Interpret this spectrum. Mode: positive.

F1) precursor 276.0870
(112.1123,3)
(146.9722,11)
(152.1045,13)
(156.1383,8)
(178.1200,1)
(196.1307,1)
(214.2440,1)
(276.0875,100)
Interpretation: Mass differences fit SO3 to 196.1307. Eluted at 4.9 min. Energy setting: 30.

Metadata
Source: Mus musculus
Mass spectrometer: Thermo Q Exactive HF-X Orbitrap
Method: HILIC positive mode
Genotype: wild type
Extract: acetonitrile/methanol/water 4/4/2
Treatment: fed (control)
Material: Liver
Dataset: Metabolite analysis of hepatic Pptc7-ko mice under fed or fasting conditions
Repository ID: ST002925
